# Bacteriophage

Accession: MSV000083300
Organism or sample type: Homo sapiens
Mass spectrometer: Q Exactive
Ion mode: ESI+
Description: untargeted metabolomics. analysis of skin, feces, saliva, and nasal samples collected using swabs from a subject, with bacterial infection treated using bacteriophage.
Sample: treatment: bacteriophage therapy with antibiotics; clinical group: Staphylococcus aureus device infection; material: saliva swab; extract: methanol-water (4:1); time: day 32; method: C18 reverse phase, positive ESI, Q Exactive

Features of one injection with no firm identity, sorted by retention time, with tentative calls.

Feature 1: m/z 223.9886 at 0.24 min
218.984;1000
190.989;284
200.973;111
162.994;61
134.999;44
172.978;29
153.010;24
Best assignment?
Likely metal adduct ion. Confidence 0.58.

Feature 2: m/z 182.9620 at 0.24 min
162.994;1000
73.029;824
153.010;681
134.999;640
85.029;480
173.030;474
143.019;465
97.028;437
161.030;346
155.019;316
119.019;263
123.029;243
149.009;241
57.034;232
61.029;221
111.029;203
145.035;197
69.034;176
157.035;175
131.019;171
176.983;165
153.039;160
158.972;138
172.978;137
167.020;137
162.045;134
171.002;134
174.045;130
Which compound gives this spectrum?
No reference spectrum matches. No confident formula.

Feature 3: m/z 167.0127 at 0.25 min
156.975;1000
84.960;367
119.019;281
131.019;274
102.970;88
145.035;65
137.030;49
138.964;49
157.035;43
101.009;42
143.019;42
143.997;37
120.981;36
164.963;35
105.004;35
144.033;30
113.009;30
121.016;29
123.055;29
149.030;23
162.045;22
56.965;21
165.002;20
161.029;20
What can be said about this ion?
Likely inorganic or metal-containing ion. A better scan would help confirm this. Confidence 0.78.

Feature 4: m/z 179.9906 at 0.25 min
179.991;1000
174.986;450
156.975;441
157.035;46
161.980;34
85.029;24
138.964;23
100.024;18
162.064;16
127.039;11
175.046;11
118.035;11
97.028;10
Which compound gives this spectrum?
Likely inorganic or metal-containing ion. Confidence 0.80.

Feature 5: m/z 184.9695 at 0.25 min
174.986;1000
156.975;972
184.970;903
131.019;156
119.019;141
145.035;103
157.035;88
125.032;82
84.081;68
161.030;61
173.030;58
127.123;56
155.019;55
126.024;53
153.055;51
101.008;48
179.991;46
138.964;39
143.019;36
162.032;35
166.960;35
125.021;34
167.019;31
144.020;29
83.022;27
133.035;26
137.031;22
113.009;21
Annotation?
Likely inorganic or metal-containing ion. Confidence 0.80.

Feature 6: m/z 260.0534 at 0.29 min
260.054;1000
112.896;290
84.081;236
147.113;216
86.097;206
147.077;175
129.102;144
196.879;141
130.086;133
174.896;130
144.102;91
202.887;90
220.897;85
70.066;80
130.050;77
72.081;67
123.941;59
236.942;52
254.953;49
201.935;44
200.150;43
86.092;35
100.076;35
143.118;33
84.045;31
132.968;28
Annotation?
Tentative composition C11H11NNaO5+. This ion alone may not settle the call. Some main peaks are unassigned, so the spectrum may be mixed.

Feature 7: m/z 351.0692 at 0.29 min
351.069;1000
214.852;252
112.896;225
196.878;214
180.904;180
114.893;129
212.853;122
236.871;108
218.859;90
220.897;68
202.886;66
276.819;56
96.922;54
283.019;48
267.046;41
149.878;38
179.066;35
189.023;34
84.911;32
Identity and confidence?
Likely inorganic or metal-containing ion. Confidence 0.80.

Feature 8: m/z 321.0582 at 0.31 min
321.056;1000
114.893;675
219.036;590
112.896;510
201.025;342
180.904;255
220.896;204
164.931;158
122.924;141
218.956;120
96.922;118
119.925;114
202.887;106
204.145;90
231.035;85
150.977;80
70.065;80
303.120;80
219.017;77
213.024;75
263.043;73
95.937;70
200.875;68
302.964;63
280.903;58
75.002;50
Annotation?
Likely inorganic or metal-containing ion. Confidence 0.65.

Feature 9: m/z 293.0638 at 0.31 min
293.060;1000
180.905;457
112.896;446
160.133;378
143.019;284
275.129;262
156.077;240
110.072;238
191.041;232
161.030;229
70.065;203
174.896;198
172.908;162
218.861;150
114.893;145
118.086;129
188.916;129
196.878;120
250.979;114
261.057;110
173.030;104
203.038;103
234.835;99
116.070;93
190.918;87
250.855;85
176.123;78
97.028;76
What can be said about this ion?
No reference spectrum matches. No confident formula. By mass alone: 156.077 C6H10N3O2+, 118.086 C5H12NO2+, 110.072 C5H8N3+, 97.028 C5H5O2+, 70.065 C4H8N+. Possible markers: 110.072 (histidine immonium), 70.065 (proline immonium).

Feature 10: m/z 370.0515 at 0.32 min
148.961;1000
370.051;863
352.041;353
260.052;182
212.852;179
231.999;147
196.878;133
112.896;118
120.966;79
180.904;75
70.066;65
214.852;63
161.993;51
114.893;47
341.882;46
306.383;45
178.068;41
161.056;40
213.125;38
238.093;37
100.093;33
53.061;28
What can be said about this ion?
Composition C11H18KNNaO9+; not identified further. This ion alone may not settle the call.

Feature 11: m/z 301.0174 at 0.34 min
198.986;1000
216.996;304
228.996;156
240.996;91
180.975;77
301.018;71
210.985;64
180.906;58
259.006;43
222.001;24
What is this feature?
Likely inorganic or metal-containing ion. A better scan would help confirm this. Confidence 0.54.

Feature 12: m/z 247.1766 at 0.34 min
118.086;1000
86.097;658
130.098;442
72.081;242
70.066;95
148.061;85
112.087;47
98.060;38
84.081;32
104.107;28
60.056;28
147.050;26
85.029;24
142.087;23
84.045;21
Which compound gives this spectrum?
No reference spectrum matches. Formula candidates: C10H23N4O3+ 0.44. By mass alone: 130.098 C5H12N3O+, 118.086 C5H12NO2+, 86.097 C5H12N+, 72.081 C4H10N+, 70.066 C4H8N+. Possible markers: 86.097 (leucine or isoleucine immonium).

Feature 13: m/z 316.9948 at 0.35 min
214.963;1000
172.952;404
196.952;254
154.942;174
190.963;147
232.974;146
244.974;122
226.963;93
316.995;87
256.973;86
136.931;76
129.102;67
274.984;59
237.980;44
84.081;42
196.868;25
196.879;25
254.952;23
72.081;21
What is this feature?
Likely inorganic or metal-containing ion. Confidence 0.80.

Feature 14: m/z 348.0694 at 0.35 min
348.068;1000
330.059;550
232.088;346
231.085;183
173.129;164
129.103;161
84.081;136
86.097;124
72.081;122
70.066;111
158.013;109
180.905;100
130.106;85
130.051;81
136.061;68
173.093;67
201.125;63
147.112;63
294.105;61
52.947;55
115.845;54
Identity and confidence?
Likely inorganic or metal-containing ion. A better scan would help confirm this. Confidence 0.68.

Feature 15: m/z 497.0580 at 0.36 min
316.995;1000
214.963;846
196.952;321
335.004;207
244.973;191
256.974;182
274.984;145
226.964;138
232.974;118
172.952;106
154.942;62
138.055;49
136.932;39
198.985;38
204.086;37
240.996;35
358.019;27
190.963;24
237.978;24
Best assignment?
Likely inorganic or metal-containing ion. Confidence 0.80.

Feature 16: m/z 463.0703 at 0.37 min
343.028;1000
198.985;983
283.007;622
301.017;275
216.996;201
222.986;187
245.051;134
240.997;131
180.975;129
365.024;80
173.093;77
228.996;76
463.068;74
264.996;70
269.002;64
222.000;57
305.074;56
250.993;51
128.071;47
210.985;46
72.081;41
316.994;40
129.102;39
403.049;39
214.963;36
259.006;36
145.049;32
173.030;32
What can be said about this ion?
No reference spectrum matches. Formula candidates: C19H21ClN2NaO6S+ 0.09. Losses from the precursor: C6H10O5 to 301.017, C6H12O6 to 283.007. By mass alone: 173.093 C7H13N2O3+.

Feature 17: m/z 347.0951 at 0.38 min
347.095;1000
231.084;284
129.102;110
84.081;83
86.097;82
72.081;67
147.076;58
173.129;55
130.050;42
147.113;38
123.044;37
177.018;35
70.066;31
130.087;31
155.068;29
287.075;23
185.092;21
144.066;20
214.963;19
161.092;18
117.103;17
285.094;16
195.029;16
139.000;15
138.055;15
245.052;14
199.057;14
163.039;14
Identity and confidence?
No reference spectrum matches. Formula candidates: C10H15N6O8+ 0.11. By mass alone: 161.092 C6H13N2O3+, 147.076 C5H11N2O3+, 144.066 C6H10NO3+, 138.055 C7H8NO2+, 130.087 C6H12NO2+, 130.050 C5H8NO3+, 129.102 C6H13N2O+, 123.044 C7H7O2+, 117.103 C5H13N2O+, 86.097 C5H12N+, 84.081 C5H10N+, 72.081 C4H10N+, 70.066 C4H8N+. Possible markers: 86.097 (leucine or isoleucine immonium), 84.081 (lysine or pipecolate immonium).

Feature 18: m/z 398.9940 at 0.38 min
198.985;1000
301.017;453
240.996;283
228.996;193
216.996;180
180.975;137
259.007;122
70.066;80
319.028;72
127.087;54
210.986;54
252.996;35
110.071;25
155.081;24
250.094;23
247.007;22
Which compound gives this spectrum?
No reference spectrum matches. Formula candidates: C9H13NaO14P+ 0.37. Losses from the precursor: H3PO4 to 301.017. By mass alone: 127.087 C6H11N2O+, 70.066 C4H8N+.

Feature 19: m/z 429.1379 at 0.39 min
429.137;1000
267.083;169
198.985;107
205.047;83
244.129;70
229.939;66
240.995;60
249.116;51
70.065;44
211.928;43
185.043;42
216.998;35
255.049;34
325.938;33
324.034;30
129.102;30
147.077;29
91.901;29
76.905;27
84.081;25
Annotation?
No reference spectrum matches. No confident formula. By mass alone: 147.077 C5H11N2O3+, 129.102 C6H13N2O+, 84.081 C5H10N+, 70.065 C4H8N+. Possible markers: 70.065 (proline immonium).
